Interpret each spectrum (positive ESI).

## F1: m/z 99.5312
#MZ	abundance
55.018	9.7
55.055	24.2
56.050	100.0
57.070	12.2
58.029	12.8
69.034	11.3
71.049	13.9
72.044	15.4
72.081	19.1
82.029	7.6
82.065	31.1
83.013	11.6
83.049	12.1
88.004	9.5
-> No confident formula. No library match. Observed at 1.8 min.

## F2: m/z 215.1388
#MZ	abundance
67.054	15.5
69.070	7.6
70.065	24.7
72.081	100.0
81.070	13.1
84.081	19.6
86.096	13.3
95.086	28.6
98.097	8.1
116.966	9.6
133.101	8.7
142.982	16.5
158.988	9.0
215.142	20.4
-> Ion C10H19N2O3+, likely [M+H]+ of C10H18N2O3; structure open. (p = 0.81). Observed at 1.5 min.
Annotated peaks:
m/z 67.054 C5H7+
m/z 69.070 C5H9+
m/z 70.065 C4H8N+
m/z 72.081 C4H10N+
m/z 81.070 C6H9+
m/z 84.081 C5H10N+
m/z 86.096 C5H12N+
m/z 95.086 C7H11+
m/z 98.097 C6H12N+
Chance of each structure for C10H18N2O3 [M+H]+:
H-Pro-Val-OH, CC(C)C(NC(=O)C1CCCN1)C(=O)O (0.11)
not listed (0.89)

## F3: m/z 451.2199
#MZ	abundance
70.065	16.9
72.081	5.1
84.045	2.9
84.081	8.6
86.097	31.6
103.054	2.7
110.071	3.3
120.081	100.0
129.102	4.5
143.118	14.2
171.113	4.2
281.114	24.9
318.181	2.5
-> Ion formula probably C21H31N4O7+. This ion alone may not settle the call. (p = 0.69). Observed at 2.4 min.
Annotated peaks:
m/z 70.065 C4H8N+
m/z 72.081 C4H10N+
m/z 84.081 C5H10N+
m/z 86.097 C5H12N+
m/z 120.081 C8H10N+
m/z 129.102 C6H13N2O+
m/z 143.118 C7H15N2O+
m/z 171.113 C8H15N2O2+
m/z 281.114 C13H17N2O5+

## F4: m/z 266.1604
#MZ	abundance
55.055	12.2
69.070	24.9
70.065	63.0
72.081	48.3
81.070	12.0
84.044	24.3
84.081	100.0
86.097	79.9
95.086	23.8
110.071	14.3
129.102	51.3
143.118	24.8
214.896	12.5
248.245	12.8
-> Ion formula probably C11H24NO6+. This ion alone may not settle the call. (p = 0.77). Observed at 1.2 min.
Annotated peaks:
m/z 55.055 C4H7+
m/z 69.070 C5H9+
m/z 70.065 C4H8N+
m/z 72.081 C4H10N+
m/z 81.070 C6H9+
m/z 84.044 C4H6NO+
m/z 84.081 C5H10N+
m/z 86.097 C5H12N+
m/z 95.086 C7H11+

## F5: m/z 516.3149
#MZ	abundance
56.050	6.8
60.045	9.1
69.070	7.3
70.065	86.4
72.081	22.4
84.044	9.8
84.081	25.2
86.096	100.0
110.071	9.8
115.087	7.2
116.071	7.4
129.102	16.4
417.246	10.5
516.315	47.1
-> Ion C22H42N7O7+, likely [M+H]+ of C22H41N7O7; structure open. A better scan would help confirm this. (p = 0.79). Observed at 2.3 min.
Annotated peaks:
m/z 56.050 C3H6N+
m/z 60.045 C2H6NO+
m/z 69.070 C5H9+
m/z 70.065 C4H8N+
m/z 72.081 C4H10N+
m/z 84.044 C4H6NO+
m/z 84.081 C5H10N+
m/z 86.096 C5H12N+
m/z 110.071 C5H8N3+
m/z 115.087 C5H11N2O+
m/z 116.071 C5H10NO2+
m/z 129.102 C6H13N2O+
m/z 417.246 C17H33N6O6+ (loss of C5H9NO)
m/z 516.315 C22H42N7O7+ (precursor)

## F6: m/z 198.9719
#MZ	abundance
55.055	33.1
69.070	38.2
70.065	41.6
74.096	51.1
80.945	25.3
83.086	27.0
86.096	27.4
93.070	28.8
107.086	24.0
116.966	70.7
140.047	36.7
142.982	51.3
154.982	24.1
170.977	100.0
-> Losses from the precursor: CO to 170.977, CO2 to 154.982. No confident formula. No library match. Observed at 1.5 min.

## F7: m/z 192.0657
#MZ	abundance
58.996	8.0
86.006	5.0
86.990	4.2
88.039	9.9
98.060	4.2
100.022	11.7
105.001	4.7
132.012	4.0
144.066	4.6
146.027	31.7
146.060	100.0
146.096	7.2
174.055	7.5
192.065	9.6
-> Likely 5-hydroxyindole-3-acetic acid, O=C(O)Cc1c[nH]c2ccc(O)cc12 or a close isomer (C10H9NO3, [M+H]+). (p = 0.71). Observed at 0.8 min.
Annotated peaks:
m/z 88.039 C3H6NO2+
m/z 146.060 C9H8NO+ (loss of CH2O2)
m/z 174.055 C10H8NO2+ (loss of H2O)
m/z 192.065 C10H10NO3+ (precursor)
Chance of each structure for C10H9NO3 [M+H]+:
5-hydroxyindole-3-acetic acid, O=C(O)Cc1c[nH]c2ccc(O)cc12 (0.37)
(2-oxo-2,3-dihydro-1H-indol-3-yl)acetic acid, O=C(O)CC1C(O)=Nc2ccccc21 (0.07)
not listed (0.56)

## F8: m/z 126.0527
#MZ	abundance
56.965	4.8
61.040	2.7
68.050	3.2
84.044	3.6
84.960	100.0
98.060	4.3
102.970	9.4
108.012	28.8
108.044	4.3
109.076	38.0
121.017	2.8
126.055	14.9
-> Ion formula probably C6H8NO2+. Some main peaks are unassigned, so the spectrum may be mixed. Observed at 0.3 min.

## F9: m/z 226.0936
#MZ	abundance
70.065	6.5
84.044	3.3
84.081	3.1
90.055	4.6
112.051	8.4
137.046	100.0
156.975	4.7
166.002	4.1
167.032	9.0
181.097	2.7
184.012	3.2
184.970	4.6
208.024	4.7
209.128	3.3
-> Ion formula probably C8H12N5O3+. (p = 0.56). Observed at 0.4 min.
Annotated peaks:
m/z 70.065 C4H8N+
m/z 90.055 C3H8NO2+
m/z 112.051 C4H6N3O+
m/z 137.046 C5H5N4O+ (loss of C3H7NO2)

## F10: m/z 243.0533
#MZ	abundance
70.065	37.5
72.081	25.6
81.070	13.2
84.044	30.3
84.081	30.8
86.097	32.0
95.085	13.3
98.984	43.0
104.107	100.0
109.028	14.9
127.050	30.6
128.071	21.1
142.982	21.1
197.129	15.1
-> By mass alone: 128.071 C6H10NO2+, 127.050 C5H7N2O2+, 109.028 C6H5O2+, 95.085 C7H11+, 84.081 C5H10N+, 84.044 C4H6NO+, 81.070 C6H9+, 72.081 C4H10N+, 70.065 C4H8N+. No confident formula. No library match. Observed at 0.7 min.

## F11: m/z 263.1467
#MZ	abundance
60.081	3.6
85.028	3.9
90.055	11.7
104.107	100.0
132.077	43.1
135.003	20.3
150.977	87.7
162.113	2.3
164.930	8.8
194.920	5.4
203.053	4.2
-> Ion formula C8H19N6O4+; adduct and structure open. A better scan would help confirm this. (p = 0.94). Observed at 0.3 min.
Annotated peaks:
m/z 90.055 C3H8NO2+
m/z 104.107 C5H14NO+
m/z 132.077 C4H10N3O2+
Chance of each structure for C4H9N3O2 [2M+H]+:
Creatine, CN(CC(=O)O)C(=N)N (0.30)
not listed (0.70)

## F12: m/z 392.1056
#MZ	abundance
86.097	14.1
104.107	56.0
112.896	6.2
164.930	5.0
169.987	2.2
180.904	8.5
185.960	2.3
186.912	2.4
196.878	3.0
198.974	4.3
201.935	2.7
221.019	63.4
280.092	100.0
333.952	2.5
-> By mass alone: 104.107 C5H14NO+, 86.097 C5H12N+. No confident formula. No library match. Observed at 0.3 min.

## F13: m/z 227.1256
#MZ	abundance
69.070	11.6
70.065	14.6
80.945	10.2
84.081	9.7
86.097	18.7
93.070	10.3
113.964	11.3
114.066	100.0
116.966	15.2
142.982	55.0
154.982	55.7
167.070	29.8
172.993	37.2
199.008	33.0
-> Possibly a dimer of the ion at 114.066. By mass alone: 114.066 C4H8N3O+, 86.097 C5H12N+, 84.081 C5H10N+, 70.065 C4H8N+, 69.070 C5H9+. No confident formula. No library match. Observed at 1.4 min.

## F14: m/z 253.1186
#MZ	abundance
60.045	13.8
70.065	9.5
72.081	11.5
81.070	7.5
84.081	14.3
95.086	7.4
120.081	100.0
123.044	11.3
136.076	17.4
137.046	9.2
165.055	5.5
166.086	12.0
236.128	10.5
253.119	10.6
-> [M+H]+ of C12H16N2O4; a weak lead is Ser-phe, NC(CO)C(=O)NC(Cc1ccccc1)C(=O)O or something close to it. (p = 0.60). Observed at 0.6 min.
Annotated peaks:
m/z 60.045 C2H6NO+
m/z 70.065 C4H8N+
m/z 72.081 C4H10N+
m/z 81.070 C6H9+
m/z 84.081 C5H10N+
m/z 95.086 C7H11+
m/z 120.081 C8H10N+
m/z 123.044 C7H7O2+
m/z 136.076 C8H10NO+
m/z 165.055 C9H9O3+ (loss of C3H8N2O)
m/z 166.086 C9H12NO2+ (loss of C3H5NO2)
m/z 253.119 C12H17N2O4+ (precursor)
Chance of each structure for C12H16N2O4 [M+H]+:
Ser-phe, NC(CO)C(=O)NC(Cc1ccccc1)C(=O)O (0.60)
not listed (0.40)

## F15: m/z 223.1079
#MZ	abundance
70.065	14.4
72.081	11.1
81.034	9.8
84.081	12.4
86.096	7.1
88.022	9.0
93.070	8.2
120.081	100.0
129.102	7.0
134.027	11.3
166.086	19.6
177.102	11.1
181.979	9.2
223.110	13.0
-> Likely Glycyl-phenylalanine, NCC(=O)NC(Cc1ccccc1)C(=O)O or a close isomer (C11H14N2O3, [M+H]+). (p = 0.87). Observed at 0.7 min.
Annotated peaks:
m/z 70.065 C4H8N+
m/z 72.081 C4H10N+
m/z 81.034 C5H5O+
m/z 84.081 C5H10N+
m/z 86.096 C5H12N+
m/z 93.070 C7H9+
m/z 120.081 C8H10N+
m/z 166.086 C9H12NO2+ (loss of C2H3NO)
m/z 177.102 C10H13N2O+ (loss of CH2O2)
m/z 223.110 C11H15N2O3+ (precursor)
Chance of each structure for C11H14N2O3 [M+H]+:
Glycyl-phenylalanine, NCC(=O)NC(Cc1ccccc1)C(=O)O (0.87)
not listed (0.13)

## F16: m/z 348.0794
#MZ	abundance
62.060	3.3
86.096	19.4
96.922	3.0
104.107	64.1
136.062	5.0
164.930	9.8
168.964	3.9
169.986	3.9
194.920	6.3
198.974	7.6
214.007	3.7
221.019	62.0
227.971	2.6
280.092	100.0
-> By mass alone: 104.107 C5H14NO+, 86.096 C5H12N+. No confident formula. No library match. Observed at 0.3 min.

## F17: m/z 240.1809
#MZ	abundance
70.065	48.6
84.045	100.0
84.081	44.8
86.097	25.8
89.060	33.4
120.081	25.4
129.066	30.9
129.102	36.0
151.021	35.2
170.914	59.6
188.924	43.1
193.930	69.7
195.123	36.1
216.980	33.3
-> Ion formula probably C10H26NO5+. The call may need more than this one scan. (p = 0.66). Observed at 1.2 min.
Annotated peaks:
m/z 89.060 C4H9O2+
m/z 195.123 C8H19O5+ (loss of C2H7N)

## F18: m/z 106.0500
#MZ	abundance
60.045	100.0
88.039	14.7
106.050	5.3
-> Likely SERINE, NC(CO)C(=O)O (C3H7NO3, [M+H]+). (p = 0.72). Observed at 0.8 min.
Annotated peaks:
m/z 60.045 C2H6NO+ (loss of CH2O2)
m/z 88.039 C3H6NO2+ (loss of H2O)
m/z 106.050 C3H8NO3+ (precursor)
Chance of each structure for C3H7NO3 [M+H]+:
SERINE, NC(CO)C(=O)O (0.72)
not listed (0.28)

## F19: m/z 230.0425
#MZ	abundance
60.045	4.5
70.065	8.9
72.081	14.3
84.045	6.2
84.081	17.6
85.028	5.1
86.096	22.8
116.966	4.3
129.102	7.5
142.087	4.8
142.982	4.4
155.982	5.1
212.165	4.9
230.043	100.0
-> Ion formula C10H9NNaO4+; adduct and structure open. This ion alone may not settle the call. Observed at 1.6 min.

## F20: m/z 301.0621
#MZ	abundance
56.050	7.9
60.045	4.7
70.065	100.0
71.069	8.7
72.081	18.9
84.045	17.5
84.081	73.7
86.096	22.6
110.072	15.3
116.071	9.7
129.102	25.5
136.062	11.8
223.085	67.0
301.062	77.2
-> [M+Na]+ of C13H14N2O3S; best candidate, uncertain: O=C(O)C1CSC(Cc2c[nH]c3ccc(O)cc23)N1. Likely class: Carboxylic acids and derivatives. This ion alone may not settle the call. (p = 0.66). Observed at 2.0 min.
Annotated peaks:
m/z 56.050 C3H6N+
m/z 60.045 C2H6NO+
m/z 70.065 C4H8N+
m/z 72.081 C4H10N+
m/z 84.045 C4H6NO+
m/z 84.081 C5H10N+
m/z 116.071 C5H10NO2+
m/z 223.085 C12H12N2NaO+ (loss of CH2O2S)
m/z 301.062 C13H14N2NaO3S+ (precursor)

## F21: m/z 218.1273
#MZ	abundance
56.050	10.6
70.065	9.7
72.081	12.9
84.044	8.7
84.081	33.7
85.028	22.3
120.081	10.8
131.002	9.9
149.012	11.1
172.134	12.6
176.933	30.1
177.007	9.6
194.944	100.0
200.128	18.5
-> By mass alone: 172.134 C9H18NO2+, 120.081 C8H10N+, 84.081 C5H10N+, 84.044 C4H6NO+, 72.081 C4H10N+, 70.065 C4H8N+, 56.050 C3H6N+. No confident formula. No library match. Observed at 1.4 min.

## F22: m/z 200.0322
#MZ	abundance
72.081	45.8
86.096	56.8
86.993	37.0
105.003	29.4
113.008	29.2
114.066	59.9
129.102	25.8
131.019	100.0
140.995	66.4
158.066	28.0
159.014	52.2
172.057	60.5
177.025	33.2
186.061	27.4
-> No confident formula. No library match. Observed at 0.3 min.

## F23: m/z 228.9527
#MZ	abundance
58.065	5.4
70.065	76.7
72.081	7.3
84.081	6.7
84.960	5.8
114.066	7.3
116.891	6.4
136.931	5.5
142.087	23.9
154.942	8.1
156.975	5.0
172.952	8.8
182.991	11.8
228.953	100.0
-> No confident formula. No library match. Observed at 0.4 min.

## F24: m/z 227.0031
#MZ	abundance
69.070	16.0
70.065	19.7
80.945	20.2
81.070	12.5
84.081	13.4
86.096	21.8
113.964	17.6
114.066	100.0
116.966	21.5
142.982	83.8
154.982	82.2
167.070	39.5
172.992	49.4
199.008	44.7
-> Losses from the precursor: CO to 199.008, C6H10O4 to 80.945. No confident formula. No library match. Observed at 1.6 min.

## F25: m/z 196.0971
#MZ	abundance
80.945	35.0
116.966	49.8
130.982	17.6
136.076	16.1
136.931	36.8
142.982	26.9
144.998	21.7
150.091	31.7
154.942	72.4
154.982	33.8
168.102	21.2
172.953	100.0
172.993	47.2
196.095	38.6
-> Ion formula probably C10H14NO3+. A better scan would help confirm this. Some main peaks are unassigned, so the spectrum may be mixed. Observed at 0.7 min.

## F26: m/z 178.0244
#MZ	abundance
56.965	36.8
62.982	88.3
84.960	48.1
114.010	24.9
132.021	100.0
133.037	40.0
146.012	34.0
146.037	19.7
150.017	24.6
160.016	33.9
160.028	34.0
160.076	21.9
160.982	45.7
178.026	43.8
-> Losses from the precursor: CH2O2 + H2O to 114.010. No confident formula. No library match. Observed at 0.4 min.

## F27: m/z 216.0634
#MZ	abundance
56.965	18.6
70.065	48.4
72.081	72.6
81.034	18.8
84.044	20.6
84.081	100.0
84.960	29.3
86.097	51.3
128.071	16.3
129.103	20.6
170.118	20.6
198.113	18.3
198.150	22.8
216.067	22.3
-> By mass alone: 128.071 C6H10NO2+, 84.044 C4H6NO+, 81.034 C5H5O+, 72.081 C4H10N+, 70.065 C4H8N+. Formula candidates: C5H15NO6P+ (score 0.26, explains 57%). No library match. Observed at 0.9 min.

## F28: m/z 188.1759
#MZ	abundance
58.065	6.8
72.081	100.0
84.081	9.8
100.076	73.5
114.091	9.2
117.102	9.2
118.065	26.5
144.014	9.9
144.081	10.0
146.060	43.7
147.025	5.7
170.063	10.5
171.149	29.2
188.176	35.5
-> Likely N1-Acetylspermidine, CC(=O)NCCCNCCCCN (C9H21N3O, [M+H]+). (p = 0.71). Observed at 0.4 min.
Annotated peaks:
m/z 58.065 C3H8N+
m/z 72.081 C4H10N+ (*CCCCN)
m/z 84.081 C5H10N+
m/z 100.076 C5H10NO+ (*CCCNC(C)=O)
m/z 114.091 C6H12NO+ (loss of C3H10N2)
m/z 117.102 C5H13N2O+ (*NCCCNC(C)=O)
m/z 171.149 C9H19N2O+ (loss of NH3)
m/z 188.176 C9H22N3O+ (precursor)
Chance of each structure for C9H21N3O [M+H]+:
N1-Acetylspermidine, CC(=O)NCCCNCCCCN (0.71)
not listed (0.29)

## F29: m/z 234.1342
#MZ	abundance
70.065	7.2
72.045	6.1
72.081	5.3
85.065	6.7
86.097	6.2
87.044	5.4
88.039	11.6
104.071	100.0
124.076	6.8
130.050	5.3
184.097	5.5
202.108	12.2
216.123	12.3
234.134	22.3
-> [M+H]+ of C10H19NO5; best candidate, uncertain: Methyl pantothenate, COC(=O)CCNC(=O)C(O)C(C)(C)CO. (p = 0.63). Observed at 2.2 min.
Annotated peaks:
m/z 70.065 C4H8N+
m/z 72.045 C3H6NO+
m/z 72.081 C4H10N+
m/z 85.065 C5H9O+
m/z 86.097 C5H12N+
m/z 87.044 C4H7O2+
m/z 88.039 C3H6NO2+
m/z 104.071 C4H10NO2+
m/z 124.076 C7H10NO+
m/z 130.050 C5H8NO3+
m/z 184.097 C9H14NO3+ (loss of CH6O2)
m/z 202.108 C9H16NO4+ (loss of CH4O)
m/z 216.123 C10H18NO4+ (loss of H2O)
m/z 234.134 C10H20NO5+ (precursor)
Chance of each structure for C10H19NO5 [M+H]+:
Methyl pantothenate, COC(=O)CCNC(=O)C(O)C(C)(C)CO (0.63)
not listed (0.37)

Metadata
Species: Mus musculus
MS platform: Q Exactive
Preparation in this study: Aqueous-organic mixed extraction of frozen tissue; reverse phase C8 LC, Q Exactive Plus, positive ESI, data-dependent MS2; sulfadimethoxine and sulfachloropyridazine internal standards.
This injection: material: large intestine tissue; time: 12 days post infection; health: healthy; setting: 5 cm from anus; treatment: uninfected control; method: reverse phase C8, positive ESI, Q Exactive Plus, ddMS2
Title: Mice GIMap Large-Intestine Positive
MassIVE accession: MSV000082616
